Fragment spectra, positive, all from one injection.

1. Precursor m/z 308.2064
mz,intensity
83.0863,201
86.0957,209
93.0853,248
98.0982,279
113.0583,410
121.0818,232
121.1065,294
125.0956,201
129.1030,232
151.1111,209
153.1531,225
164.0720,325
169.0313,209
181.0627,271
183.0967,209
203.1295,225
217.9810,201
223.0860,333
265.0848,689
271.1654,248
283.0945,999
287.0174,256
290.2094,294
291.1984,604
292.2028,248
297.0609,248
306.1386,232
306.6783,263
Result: Low-mass fragments fit 129.1030 C6H13N2O+. No confident formula. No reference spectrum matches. Retention time: 167 s.

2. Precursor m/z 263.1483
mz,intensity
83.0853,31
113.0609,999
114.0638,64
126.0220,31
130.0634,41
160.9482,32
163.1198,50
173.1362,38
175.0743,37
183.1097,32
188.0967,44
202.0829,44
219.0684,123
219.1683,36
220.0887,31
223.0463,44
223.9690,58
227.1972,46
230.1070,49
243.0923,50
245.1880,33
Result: Best ion formula, uncertain: C12H23O6+. This scan alone may not settle the call. Retention time: 168 s.

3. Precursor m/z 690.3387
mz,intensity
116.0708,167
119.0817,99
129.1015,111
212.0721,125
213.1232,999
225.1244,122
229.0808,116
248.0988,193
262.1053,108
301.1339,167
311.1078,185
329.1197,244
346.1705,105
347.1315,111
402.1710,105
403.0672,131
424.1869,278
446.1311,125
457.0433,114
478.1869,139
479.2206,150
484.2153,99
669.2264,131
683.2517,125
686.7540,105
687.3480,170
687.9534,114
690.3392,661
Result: Low-mass fragments fit 119.0817 C4H11N2O2+, 116.0708 C5H10NO2+. No confident formula. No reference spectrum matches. Retention time: 169 s.

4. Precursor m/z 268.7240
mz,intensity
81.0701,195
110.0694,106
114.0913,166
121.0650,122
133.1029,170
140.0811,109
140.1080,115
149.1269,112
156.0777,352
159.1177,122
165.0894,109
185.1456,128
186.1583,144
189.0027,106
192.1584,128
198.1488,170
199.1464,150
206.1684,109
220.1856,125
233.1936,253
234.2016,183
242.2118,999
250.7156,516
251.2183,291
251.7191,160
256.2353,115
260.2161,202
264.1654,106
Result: No confident formula. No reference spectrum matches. Retention time: 177 s.

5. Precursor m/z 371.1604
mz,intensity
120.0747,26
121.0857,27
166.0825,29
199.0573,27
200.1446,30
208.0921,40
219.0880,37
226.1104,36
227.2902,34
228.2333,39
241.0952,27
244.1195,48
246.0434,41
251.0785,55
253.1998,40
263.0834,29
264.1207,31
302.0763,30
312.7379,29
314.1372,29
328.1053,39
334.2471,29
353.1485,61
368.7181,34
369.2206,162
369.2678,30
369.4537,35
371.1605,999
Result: Best ion formula, uncertain: C20H23N2O5+. Retention time: 184 s.

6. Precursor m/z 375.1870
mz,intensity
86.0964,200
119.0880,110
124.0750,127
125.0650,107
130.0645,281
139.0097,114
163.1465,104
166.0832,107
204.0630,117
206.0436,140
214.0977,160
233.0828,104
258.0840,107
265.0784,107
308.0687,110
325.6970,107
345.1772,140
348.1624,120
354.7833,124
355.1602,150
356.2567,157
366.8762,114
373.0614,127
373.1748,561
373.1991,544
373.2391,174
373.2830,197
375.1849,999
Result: Mass differences fit CH2O to 345.1772. Low-mass fragments fit 130.0645 C9H8N+, 86.0964 C5H12N+. Possible markers: 130.0645 (indole methylene), 86.0964 (leucine or isoleucine immonium). No confident formula. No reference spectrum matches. Retention time: 206 s.

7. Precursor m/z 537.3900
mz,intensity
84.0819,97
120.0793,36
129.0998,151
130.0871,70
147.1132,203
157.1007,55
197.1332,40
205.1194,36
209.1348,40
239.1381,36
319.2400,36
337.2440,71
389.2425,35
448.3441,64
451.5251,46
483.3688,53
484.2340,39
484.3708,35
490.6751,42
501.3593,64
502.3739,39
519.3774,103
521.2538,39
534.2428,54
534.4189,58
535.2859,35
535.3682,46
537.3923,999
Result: Ion formula C30H53N2O6+; adduct and structure open. Retention time: 211 s.

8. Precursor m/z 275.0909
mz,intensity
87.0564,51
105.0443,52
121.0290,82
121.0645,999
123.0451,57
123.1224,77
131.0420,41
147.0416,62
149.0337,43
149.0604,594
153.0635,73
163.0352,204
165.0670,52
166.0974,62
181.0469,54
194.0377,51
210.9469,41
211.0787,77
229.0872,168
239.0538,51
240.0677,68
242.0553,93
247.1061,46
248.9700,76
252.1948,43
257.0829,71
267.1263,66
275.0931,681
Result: C15H15O5+; most likely C15H14O5 as [M+H]+. No structure assigned. Retention time: 223 s.
Peaks:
- m/z 275.0931 precursor
- m/z 149.0604 C9H9O2+
- m/z 123.0451 C7H7O2+
- m/z 121.0645 C8H9O+
- m/z 121.0290 C7H5O2+

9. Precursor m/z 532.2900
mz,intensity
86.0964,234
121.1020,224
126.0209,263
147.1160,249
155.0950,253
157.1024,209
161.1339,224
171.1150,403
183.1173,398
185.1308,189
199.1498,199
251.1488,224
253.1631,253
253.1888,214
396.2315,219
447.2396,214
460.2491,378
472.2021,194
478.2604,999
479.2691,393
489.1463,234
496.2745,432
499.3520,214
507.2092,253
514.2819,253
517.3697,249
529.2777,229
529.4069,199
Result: Best ion formula, uncertain: C29H42NO8+. Retention time: 224 s.

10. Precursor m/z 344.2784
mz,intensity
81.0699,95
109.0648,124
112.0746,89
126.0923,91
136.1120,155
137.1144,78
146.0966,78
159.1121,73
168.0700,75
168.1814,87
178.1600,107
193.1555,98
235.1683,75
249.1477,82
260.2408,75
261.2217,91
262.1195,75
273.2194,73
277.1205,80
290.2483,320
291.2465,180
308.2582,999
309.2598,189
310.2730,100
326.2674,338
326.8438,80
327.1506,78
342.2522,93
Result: Best ion formula, uncertain: C19H38NO4+. Retention time: 228 s.
Peaks:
- m/z 308.2582 C19H34NO2+
- m/z 290.2483 C19H32NO+
- m/z 261.2217 C18H29O+
- m/z 178.1600 C12H20N+
- m/z 146.0966 C10H12N+
- m/z 136.1120 C9H14N+
- m/z 126.0923 C7H12NO+
- m/z 109.0648 C7H9O+
- m/z 81.0699 C6H9+

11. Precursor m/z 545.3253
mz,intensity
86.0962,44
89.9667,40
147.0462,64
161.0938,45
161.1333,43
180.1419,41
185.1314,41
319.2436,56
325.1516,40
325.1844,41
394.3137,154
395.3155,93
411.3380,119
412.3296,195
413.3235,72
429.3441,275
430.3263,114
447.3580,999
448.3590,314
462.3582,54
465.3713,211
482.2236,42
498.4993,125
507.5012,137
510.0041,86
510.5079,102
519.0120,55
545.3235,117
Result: C27H49N2O7S+; most likely C27H48N2O7S as [M+H]+. No structure assigned. Class: Steroids and steroid derivatives. This scan alone may not settle the call. Retention time: 230 s.
Peaks:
- m/z 545.3235 precursor
- m/z 447.3580 C27H47N2O3+
- m/z 395.3155 C24H43O4+
- m/z 394.3137 C24H44NOS+
- m/z 325.1844 C18H29O3S+
- m/z 161.1333 C12H17+
- m/z 86.0962 C5H12N+
Structure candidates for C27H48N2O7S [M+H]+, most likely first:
- CC(CCC(=O)NCCCN)C1CCC2C3C(O)CC4CC(OS(=O)(=O)O)CCC4(C)C3CC(O)C12C (in silico): 0.13
- CC(CCC(=O)NCCCN)C1CCC2C3C(OS(=O)(=O)O)CC4CC(O)CCC4(C)C3CC(O)C12C (in silico): 0.03
- something else: 0.84

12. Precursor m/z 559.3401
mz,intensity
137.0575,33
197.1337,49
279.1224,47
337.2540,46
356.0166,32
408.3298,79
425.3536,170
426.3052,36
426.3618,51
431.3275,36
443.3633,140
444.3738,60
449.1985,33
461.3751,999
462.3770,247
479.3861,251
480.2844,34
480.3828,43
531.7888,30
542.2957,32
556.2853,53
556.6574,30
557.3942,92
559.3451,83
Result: C28H51N2O7S+; most likely C28H50N2O7S as [M+H]+. No structure assigned. Another ion of the same compound would help confirm this. Retention time: 231 s.
Peaks:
- m/z 559.3451 precursor
- m/z 479.3861 C28H51N2O4+
- m/z 461.3751 C28H49N2O3+
- m/z 408.3298 C25H46NOS+
- m/z 279.1224 C15H19O5+

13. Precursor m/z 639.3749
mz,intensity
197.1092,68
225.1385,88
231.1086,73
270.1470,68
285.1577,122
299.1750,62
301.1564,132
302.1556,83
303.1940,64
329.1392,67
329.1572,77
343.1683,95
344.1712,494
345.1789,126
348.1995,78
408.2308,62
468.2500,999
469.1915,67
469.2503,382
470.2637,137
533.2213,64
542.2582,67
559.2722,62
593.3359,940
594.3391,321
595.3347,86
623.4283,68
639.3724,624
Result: C35H51N4O7+; most likely C35H50N4O7 as [M+H]+. No structure assigned. Class: Tetrapyrroles and derivatives. Retention time: 239 s.
Peaks:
- m/z 639.3724 precursor
- m/z 470.2637 C26H36N3O5+
- m/z 468.2500 C26H34N3O5+
- m/z 345.1789 C16H27NO7+•
- m/z 344.1712 C16H26NO7+
- m/z 343.1683 C24H23O2+
- m/z 301.1564 C20H19N3+•
- m/z 299.1750 C18H23N2O2+
- m/z 285.1577 C14H23NO5+•
- m/z 231.1086 C8H15N4O4+
- m/z 225.1385 C15H17N2+

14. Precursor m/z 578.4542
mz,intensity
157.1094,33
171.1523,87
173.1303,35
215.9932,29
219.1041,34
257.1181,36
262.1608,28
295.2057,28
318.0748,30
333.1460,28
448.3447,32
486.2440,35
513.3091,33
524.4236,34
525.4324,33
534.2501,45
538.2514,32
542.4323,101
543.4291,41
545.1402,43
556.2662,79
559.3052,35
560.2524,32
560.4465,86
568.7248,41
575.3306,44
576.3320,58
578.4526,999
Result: Mass differences fit 2 H2O to 542.4323, 3 H2O to 524.4236. No confident formula. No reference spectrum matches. Retention time: 251 s.

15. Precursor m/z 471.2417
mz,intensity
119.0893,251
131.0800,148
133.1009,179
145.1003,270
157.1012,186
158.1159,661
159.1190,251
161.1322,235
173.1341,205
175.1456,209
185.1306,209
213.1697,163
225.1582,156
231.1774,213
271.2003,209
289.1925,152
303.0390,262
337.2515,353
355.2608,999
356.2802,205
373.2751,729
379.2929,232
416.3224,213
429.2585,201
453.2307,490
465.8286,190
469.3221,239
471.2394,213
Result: Best ion formula, uncertain: C24H39O7S+. Much of the strong signal is not assigned to this ion. Retention time: 256 s.

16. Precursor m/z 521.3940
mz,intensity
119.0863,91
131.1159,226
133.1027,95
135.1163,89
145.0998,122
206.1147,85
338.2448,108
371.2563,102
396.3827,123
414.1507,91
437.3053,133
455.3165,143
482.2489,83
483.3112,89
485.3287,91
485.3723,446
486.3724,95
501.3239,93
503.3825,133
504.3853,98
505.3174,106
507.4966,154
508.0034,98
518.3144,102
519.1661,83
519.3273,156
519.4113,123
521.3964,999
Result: Best ion formula, uncertain: C30H53N2O5+. Retention time: 261 s.

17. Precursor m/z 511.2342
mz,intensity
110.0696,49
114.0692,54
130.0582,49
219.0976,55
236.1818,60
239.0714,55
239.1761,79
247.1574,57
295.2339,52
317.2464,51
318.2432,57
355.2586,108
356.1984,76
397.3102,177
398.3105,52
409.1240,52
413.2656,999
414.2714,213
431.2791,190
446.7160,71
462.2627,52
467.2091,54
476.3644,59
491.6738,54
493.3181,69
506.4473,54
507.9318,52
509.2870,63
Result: C24H40NaO8S+; most likely C24H40O8S as [M+Na]+. No structure assigned. Class: Steroids and steroid derivatives. Retention time: 270 s.
Peaks:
- m/z 413.2656 C24H38NaO4+
- m/z 239.0714 C10H16NaO3S+

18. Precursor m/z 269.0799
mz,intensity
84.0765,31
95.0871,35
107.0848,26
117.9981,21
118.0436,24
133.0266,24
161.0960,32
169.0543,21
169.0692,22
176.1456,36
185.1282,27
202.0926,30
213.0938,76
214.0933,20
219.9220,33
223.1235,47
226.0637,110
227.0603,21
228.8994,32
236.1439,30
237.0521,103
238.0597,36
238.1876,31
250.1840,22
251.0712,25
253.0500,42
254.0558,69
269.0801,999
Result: Best ion formula, uncertain: C16H13O4+. Retention time: 272 s.

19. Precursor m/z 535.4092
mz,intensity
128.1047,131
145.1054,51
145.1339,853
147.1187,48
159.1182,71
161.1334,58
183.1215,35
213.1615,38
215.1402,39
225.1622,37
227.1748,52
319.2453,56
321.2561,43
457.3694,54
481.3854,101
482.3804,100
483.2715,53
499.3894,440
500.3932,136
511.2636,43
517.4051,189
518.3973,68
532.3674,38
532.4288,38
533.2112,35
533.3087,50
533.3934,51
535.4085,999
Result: C31H55N2O5+; most likely C31H54N2O5 as [M+H]+. No structure assigned. Class: Steroids and steroid derivatives. This scan alone may not settle the call. Retention time: 273 s.
Peaks:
- m/z 535.4085 precursor
- m/z 499.3894 C31H51N2O3+
- m/z 457.3694 C30H49O3+
- m/z 227.1748 C12H23N2O2+
- m/z 161.1334 C12H17+
- m/z 145.1339 C7H17N2O+
Structure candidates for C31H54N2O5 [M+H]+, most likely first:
- CC(=O)NCCCCCNC(=O)CCC(C)C1CCC2C3C(O)C(O)C4CC(O)CCC4(C)C3CCC12C (in silico): 0.18
- something else: 0.82

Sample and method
Species: Mus musculus
MS platform: maXis
Material: feces
Data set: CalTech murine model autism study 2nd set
